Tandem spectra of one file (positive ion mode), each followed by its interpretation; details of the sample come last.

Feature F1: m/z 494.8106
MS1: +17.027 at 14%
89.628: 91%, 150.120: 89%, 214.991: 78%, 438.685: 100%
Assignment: Reads as inorganic or metal-containing ion. This scan alone may not settle the call. Estimated probability 0.78. It comes off at 674 s. Collision energy 50.

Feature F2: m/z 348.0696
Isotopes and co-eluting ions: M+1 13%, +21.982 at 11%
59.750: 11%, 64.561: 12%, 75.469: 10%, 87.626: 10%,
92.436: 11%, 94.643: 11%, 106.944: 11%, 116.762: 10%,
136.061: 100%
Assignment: [M+H]+ of C10H14N5O7P; a weak lead is adenosine 5'-monophosphate, Nc1ncnc2c1ncn2C1OC(COP(=O)(O)O)C(O)C1O or something close to it. This scan alone may not settle the call. Estimated probability 0.65. It comes off at 674 s. Collision energy 50.
Possible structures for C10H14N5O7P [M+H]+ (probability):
  adenosine 5'-monophosphate, Nc1ncnc2c1ncn2C1OC(COP(=O)(O)O)C(O)C1O (47%)
  2'-Deoxyguanosine 5'-monophosphate, Nc1nc(O)c2ncn(C3CC(O)C(COP(=O)(O)O)O3)c2n1 (5%)
  2'-Adenylic acid, Nc1ncnc2c1ncn2C1OC(CO)C(O)C1OP(=O)(O)O (3%)
  none of these (45%)
Fragment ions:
  136.061 C5H6N5+

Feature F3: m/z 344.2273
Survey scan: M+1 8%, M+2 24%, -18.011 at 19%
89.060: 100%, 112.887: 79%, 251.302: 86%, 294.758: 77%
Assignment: Tentatively heptaethylene glycol, OCCOCCOCCOCCOCCOCCOCCO (C14H30O8, [M+NH4]+). Much of the strong signal is not assigned to this ion. It comes off at 674 s. Collision energy 50.

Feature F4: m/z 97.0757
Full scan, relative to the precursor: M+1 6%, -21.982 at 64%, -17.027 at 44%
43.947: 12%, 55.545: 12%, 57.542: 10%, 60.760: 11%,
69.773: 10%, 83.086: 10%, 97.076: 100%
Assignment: The ion is C5H9N2+. This scan alone may not settle the call. It comes off at 674 s. Collision energy 50.

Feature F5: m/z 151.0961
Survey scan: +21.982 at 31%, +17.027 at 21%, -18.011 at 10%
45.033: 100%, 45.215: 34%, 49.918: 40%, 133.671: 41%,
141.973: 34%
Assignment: Likely formula C6H14O4 ([M+H]+, ion C6H15O4+). Much of the strong signal is not assigned to this ion. It comes off at 674 s. Collision energy 50.

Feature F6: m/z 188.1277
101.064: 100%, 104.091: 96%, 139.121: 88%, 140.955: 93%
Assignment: Tentative composition C9H18NO3+. Much of the strong signal is not assigned to this ion. The spectrum may be mixed. It comes off at 675 s. Collision energy 50.

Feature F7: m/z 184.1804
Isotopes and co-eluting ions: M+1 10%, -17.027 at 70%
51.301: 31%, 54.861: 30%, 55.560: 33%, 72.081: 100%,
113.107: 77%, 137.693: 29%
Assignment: The ion is C10H22N3+. Estimated probability 1.00. It comes off at 674 s. Collision energy 50.
Fragment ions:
  72.081 C4H10N+
  113.107 C6H13N2+

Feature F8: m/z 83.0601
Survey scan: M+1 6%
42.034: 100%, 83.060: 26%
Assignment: The ion is C4H7N2+. This scan alone may not settle the call. Estimated probability 0.98. It comes off at 674 s. Collision energy 50.
Fragment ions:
  42.034 C2H4N+
  83.060 C4H7N2+ precursor

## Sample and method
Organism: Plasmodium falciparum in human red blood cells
Mass spectrometer: Thermo Orbitrap Exploris 240
Strain: PfD7-GFP
Time: 8 h
Health: infected
Treatment: vehicle (DMSO)
Material: red blood cells
Sample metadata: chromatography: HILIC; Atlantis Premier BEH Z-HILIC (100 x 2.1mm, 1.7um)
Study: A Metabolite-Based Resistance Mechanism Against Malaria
